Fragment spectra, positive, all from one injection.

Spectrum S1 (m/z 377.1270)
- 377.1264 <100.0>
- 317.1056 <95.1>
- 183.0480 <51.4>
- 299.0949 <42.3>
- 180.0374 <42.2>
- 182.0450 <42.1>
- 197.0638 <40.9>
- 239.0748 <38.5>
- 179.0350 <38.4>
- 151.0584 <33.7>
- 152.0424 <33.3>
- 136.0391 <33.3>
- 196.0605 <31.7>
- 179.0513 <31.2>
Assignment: Best ion formula, uncertain: C15H22NO10+. What was isolated is the M+1 isotope of that ion. Observed at 135 s.

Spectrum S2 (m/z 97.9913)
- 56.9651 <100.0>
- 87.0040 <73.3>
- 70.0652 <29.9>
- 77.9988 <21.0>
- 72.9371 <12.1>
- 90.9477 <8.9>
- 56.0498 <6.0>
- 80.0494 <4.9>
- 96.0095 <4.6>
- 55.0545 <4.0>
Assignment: Reads as magnesium adduct ion (MgC2H4NS+). Confidence 0.91. Observed at 137 s.

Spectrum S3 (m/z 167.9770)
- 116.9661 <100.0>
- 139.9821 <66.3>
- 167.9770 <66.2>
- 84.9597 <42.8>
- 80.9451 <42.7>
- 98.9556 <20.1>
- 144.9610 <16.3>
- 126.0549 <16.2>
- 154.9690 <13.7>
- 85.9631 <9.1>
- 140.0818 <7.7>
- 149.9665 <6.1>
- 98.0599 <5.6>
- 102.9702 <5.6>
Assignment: Likely inorganic or metal-containing ion. This scan alone may not settle the call. Confidence 0.78. Observed at 138 s.

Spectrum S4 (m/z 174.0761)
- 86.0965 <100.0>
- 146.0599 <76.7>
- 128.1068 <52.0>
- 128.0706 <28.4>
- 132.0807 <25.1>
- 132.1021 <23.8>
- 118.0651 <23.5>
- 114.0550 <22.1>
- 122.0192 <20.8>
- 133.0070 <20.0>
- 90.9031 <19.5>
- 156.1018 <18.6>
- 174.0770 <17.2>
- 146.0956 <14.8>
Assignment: Best ion formula, uncertain: C7H12NO4+. Observed at 139 s.

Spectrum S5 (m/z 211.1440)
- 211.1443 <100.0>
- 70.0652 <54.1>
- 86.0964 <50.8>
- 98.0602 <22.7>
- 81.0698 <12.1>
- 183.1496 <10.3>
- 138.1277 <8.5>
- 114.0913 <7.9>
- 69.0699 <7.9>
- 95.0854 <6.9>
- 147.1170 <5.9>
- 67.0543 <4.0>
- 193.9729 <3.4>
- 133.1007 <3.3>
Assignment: [M+H]+ of C11H18N2O2; probably Cyclo(proline-leucine), CC(C)CC1NC(=O)C2CCCN2C1=O or a near isomer. Class: Carboxylic acids and derivatives. Confidence 0.85. Observed at 143 s.
Peak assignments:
  m/z 67.0543 C5H7+
  m/z 69.0699 C5H9+
  m/z 70.0652 C4H8N+
  m/z 81.0698 C6H9+
  m/z 86.0964 C5H12N+
  m/z 95.0854 C7H11+
  m/z 98.0602 C5H8NO+
  m/z 114.0913 C6H12NO+ (C5H7NO lost)
  m/z 133.1007 C10H13+ (CH6N2O2 lost)
  m/z 138.1277 C9H16N+ (C2H3NO2 lost)
  m/z 183.1496 C10H19N2O+ (CO lost)
  m/z 211.1443 precursor
Chance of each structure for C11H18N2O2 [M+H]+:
  Cyclo(proline-leucine), CC(C)CC1NC(=O)C2CCCN2C1=O 35%
  other 65%

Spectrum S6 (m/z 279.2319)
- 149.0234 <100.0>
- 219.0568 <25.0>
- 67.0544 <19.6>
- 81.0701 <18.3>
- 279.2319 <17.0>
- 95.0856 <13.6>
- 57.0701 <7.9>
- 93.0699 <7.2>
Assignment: The ion is C18H31O2+. Much of the strong signal is not assigned to this ion. Observed at 147 s.

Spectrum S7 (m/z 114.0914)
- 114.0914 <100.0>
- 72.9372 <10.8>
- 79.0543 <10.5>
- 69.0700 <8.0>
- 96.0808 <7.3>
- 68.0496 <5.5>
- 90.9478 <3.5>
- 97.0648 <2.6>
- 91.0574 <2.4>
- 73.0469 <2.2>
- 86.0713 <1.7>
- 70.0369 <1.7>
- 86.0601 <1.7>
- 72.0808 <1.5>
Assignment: [M+H]+ of C6H11NO; best candidate, uncertain: Caprolactam, OC1=NCCCCC1. Confidence 0.68. Observed at 149 s.
Peak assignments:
  m/z 68.0496 C4H6N+ (C2H6O lost)
  m/z 69.0700 C5H9+ (CH3NO lost)
  m/z 72.0808 C4H10N+ (C2H2O lost)
  m/z 79.0543 C6H7+ (H2O + NH3 lost)
  m/z 86.0601 C4H8NO+ (C2H4 lost)
  m/z 96.0808 C6H10N+ (H2O lost)
  m/z 97.0648 C6H9O+ (NH3 lost)
  m/z 114.0914 precursor
Chance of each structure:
  Caprolactam, OC1=NCCCCC1 as [M+H]+ 68%
  Aminocaproic acid, NCCCCCC(=O)O as [M+H-H2O]+ 4%
  other 28%

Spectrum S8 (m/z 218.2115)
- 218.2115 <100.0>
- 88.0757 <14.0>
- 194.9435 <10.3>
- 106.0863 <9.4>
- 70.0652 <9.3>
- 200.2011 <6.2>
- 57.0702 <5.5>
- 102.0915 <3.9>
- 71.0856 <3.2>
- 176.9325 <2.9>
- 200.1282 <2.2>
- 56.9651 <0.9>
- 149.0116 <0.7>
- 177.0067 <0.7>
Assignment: C12H28NO2+; most likely C12H27NO2 as [M+H]+. No structure assigned. Class: Organonitrogen compounds. Confidence 0.87. Observed at 150 s.
Peak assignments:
  m/z 57.0702 C4H9+
  m/z 70.0652 C4H8N+
  m/z 71.0856 C5H11+
  m/z 88.0757 C4H10NO+
  m/z 102.0915 C5H12NO+
  m/z 106.0863 C4H12NO2+
  m/z 200.2011 C12H26NO+ (H2O lost)
  m/z 218.2115 precursor
Chance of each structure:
  2-[2-hydroxyethyl(octyl)amino]ethanol, CCCCCCCCN(CCO)CCO as [M+H]+ 57%
  Dodecanoic acid, CCCCCCCCCCCC(=O)O as [M+NH4]+ 7%
  other 36%

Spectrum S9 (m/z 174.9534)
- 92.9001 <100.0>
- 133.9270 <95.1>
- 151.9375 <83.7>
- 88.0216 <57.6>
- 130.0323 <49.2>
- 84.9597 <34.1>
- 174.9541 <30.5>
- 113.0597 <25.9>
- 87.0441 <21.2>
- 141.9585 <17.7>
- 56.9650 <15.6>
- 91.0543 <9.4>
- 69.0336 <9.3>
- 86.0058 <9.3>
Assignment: Not annotated. Observed at 153 s.

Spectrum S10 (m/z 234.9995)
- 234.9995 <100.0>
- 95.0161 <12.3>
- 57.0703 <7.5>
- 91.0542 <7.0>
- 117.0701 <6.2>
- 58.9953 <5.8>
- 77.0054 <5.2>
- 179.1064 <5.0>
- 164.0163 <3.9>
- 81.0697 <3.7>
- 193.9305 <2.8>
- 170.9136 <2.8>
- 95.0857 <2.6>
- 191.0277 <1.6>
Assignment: Best ion formula, uncertain: C10H7N2OS2+. This scan alone may not settle the call. Observed at 154 s.

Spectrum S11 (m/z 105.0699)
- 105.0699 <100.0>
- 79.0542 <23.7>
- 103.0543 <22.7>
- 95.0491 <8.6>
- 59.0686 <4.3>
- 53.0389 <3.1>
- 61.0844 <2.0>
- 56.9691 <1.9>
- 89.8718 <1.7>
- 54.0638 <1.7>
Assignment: The ion is C8H9+. Observed at 164 s.

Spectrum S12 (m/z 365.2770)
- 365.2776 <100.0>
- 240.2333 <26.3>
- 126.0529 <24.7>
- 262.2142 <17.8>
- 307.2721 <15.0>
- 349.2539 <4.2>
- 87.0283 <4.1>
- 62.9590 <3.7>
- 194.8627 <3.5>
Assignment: The ion is C19H38N2NaO3+. Class: Carboxylic acids and derivatives. Confidence 0.98. Observed at 165 s.
Peak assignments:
  m/z 126.0529 C4H9NNaO2+
  m/z 262.2142 C15H29NNaO+
  m/z 307.2721 C17H36N2NaO+ (C2H2O2 lost)
  m/z 365.2776 precursor

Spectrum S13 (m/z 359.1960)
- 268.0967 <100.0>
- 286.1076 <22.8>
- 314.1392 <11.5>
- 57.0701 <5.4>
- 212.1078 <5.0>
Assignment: Best ion formula, uncertain: C20H27N2O4+. Much of the strong signal is not assigned to this ion. Observed at 170 s.

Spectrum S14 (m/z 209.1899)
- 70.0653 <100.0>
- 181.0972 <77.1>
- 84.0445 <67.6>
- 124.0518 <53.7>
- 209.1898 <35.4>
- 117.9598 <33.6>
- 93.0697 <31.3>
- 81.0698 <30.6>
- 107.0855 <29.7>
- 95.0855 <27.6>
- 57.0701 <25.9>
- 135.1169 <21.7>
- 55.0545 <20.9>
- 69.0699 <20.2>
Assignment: Low-mass fragments fit 135.1169 C10H15+, 107.0855 C8H11+, 95.0855 C7H11+, 93.0697 C7H9+, 81.0698 C6H9+, 69.0699 C5H9+, 57.0701 C4H9+, 55.0545 C4H7+. Observed at 172 s.

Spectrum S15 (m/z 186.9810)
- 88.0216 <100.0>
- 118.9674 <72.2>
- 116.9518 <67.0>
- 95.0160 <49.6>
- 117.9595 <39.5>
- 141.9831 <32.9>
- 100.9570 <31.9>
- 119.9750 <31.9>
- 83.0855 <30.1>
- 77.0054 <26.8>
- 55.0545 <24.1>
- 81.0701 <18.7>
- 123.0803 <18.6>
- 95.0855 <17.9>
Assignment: Likely inorganic or metal-containing ion. This scan alone may not settle the call. Confidence 0.78. Observed at 174 s.

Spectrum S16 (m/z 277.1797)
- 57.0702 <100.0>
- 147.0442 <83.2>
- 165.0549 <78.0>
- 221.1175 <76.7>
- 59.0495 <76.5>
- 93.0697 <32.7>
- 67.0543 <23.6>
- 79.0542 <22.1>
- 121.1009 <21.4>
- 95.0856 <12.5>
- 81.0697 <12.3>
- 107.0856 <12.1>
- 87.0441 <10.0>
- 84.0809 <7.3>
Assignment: [M+H]+ of C17H24O3; best candidate, uncertain: 3,5-Di-tert-butyl-4-hydroxycinnamic acid, (E)-, CC(C)(C)c1cc(C=CC(=O)O)cc(C(C)(C)C)c1O. Confidence 0.61. Observed at 176 s.
Peak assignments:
  m/z 57.0702 C4H9+
  m/z 59.0495 C3H7O+
  m/z 67.0543 C5H7+
  m/z 79.0542 C6H7+
  m/z 81.0697 C6H9+
  m/z 87.0441 C4H7O2+
  m/z 93.0697 C7H9+
  m/z 95.0856 C7H11+
  m/z 107.0856 C8H11+
  m/z 121.1009 C9H13+
  m/z 147.0442 C9H7O2+
  m/z 165.0549 C9H9O3+
  m/z 221.1175 C13H17O3+ (C4H8 lost)
Chance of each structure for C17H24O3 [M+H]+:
  3,5-Di-tert-butyl-4-hydroxycinnamic acid, (E)-, CC(C)(C)c1cc(C=CC(=O)O)cc(C(C)(C)C)c1O 61%
  3-(3,5-ditert-butyl-2-hydroxyphenyl)prop-2-enoic acid, CC(C)(C)c1cc(C=CC(=O)O)c(O)c(C(C)(C)C)c1 4%
  6,8-ditert-butyl-2-hydroxy-2,3-dihydrochromen-4-one, CC(C)(C)c1cc2c(c(C(C)(C)C)c1)OC(O)CC2=O 3%
  other 32%

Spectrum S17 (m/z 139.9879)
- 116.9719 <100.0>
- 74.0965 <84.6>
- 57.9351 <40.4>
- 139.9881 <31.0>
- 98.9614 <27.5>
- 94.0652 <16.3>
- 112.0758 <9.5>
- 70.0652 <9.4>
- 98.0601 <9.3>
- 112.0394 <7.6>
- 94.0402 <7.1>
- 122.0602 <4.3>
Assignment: Unknown. Observed at 177 s.

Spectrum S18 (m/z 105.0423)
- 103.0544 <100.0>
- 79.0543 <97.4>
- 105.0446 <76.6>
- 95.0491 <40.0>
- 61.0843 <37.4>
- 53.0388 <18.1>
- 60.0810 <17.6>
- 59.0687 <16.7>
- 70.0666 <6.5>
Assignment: The ion is C4H6N2Na+. Another ion of the same compound would help confirm this. Observed at 179 s.

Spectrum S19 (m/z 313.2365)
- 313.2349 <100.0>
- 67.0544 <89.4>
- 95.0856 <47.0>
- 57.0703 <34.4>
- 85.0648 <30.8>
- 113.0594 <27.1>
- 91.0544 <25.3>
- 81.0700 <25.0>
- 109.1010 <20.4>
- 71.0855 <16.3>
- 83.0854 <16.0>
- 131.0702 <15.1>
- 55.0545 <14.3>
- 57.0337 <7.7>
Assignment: Tentative formulas, best first: C18H33O4+ (score 0.87, explains 97%). If right, neutral C18H32O4, [M+H]+. If C18H33O4+: fragment formulas: 131.0702 C6H11O3+, 113.0594 C6H9O2+, 109.1010 C8H13+, 95.0856 C7H11+, 91.0544 C7H7+, 85.0648 C5H9O+, 83.0854 C6H11+, 81.0700 C6H9+, 71.0855 C5H11+, 67.0544 C5H7+, 57.0703 C4H9+, 57.0337 C3H5O+, 55.0545 C4H7+. Observed at 180 s.

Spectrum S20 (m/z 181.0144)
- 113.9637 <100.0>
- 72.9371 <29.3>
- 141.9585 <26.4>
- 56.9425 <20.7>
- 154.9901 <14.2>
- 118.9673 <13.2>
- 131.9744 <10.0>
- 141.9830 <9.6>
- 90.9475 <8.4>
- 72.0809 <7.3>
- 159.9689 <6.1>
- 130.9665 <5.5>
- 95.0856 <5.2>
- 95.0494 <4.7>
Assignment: Likely inorganic or metal-containing ion. Confidence 0.80. Observed at 186 s.

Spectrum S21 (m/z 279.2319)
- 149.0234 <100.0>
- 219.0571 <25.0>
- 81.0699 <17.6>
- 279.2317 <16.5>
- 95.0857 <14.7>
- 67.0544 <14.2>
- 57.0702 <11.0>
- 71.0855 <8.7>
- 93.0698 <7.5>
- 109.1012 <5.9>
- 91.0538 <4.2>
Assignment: The ion is C18H31O2+. Much of the strong signal is not assigned to this ion. Observed at 191 s.

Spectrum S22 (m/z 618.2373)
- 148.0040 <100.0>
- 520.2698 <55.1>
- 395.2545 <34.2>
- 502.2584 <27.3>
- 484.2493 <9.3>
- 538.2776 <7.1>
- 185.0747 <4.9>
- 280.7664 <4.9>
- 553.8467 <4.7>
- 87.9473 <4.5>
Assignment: [M+Na]+ of C26H45NO10S2; a weak lead is 3-Sulfocholyltaurine, CC(CCC(=O)NCCS(=O)(=O)O)C1CCC2C3C(O)CC4CC(OS(=O)(=O)O)CCC4(C)C3CC(O)C12C or something close to it. Class: Steroids and steroid derivatives. Confidence 0.51. Observed at 192 s.
Peak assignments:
  m/z 148.0040 C2H7NNaO3S+
  m/z 520.2698 C26H43NNaO6S+ (H2O4S lost)
Chance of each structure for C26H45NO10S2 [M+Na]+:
  3-Sulfocholyltaurine, CC(CCC(=O)NCCS(=O)(=O)O)C1CCC2C3C(O)CC4CC(OS(=O)(=O)O)CCC4(C)C3CC(O)C12C 7%
  CC(CCC(=O)NCCS(=O)(=O)O)C1CCC2C3C(OS(=O)(=O)O)CC4CC(O)CCC4(C)C3CC(O)C12C 7%
  CC(CCC(=O)NCCS(=O)(=O)O)C1CCC2C3C(OS(=O)(=O)O)C(O)C4CC(O)CCC4(C)C3CCC12C 7%
  other 79%

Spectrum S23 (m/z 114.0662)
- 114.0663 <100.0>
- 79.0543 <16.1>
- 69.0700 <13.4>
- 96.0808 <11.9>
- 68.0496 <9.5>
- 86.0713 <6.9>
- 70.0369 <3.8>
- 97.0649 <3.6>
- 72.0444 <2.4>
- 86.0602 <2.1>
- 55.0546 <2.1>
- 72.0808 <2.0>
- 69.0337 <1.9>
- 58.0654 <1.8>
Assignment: The ion is C4H8N3O+. Observed at 193 s.

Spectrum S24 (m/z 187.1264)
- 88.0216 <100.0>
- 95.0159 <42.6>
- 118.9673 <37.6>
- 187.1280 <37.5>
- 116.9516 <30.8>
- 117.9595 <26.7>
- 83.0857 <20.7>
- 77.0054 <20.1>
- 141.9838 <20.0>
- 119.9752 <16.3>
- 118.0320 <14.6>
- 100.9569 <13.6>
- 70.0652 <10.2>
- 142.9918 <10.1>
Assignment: Best ion formula, uncertain: C9H19N2S+. This scan alone may not settle the call. Much of the strong signal is not assigned to this ion. Observed at 193 s.

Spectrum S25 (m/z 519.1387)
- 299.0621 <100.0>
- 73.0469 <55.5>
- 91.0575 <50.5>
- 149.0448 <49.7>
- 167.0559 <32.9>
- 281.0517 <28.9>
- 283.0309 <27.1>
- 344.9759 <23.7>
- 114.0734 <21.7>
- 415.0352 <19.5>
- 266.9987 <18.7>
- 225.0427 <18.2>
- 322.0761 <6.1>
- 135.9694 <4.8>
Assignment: Low-mass fragments fit 167.0559 C6H7N4O2+, 149.0448 C5H9O5+. Observed at 204 s.

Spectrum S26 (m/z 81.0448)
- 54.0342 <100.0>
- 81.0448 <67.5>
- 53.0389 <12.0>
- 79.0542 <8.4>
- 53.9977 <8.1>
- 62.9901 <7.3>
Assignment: Tentative formulas, best first: C4H5N2+ (score 0.74, explains 61%). If right, neutral C4H4N2, [M+H]+. Neutral losses: HCN to 54.0342. Low-mass fragments fit 54.0342 C3H4N+, 53.0389 C4H5+. Observed at 213 s.

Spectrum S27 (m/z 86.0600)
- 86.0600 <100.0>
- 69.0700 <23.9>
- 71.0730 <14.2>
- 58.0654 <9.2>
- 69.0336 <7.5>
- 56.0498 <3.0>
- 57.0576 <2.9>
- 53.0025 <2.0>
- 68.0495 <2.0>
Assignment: C4H8NO+; most likely C4H7NO as [M+H]+. No structure assigned. Observed at 213 s.

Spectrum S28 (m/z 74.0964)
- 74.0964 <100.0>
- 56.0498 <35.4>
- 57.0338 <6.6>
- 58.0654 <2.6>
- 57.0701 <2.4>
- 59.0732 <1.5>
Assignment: Best ion formula, uncertain: C4H12N+. Observed at 218 s.

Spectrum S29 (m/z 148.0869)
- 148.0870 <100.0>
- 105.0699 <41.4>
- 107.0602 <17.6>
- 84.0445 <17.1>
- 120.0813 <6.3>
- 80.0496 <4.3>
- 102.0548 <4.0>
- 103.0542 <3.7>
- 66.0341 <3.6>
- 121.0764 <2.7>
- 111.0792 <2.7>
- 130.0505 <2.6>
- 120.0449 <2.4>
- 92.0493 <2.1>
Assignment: The ion is C8H10N3+. Observed at 219 s.

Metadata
Instrument: Q Exactive
Run type: blank
Method: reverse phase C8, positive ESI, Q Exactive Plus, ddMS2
Title: Mice GIMap Large-Intestine Positive
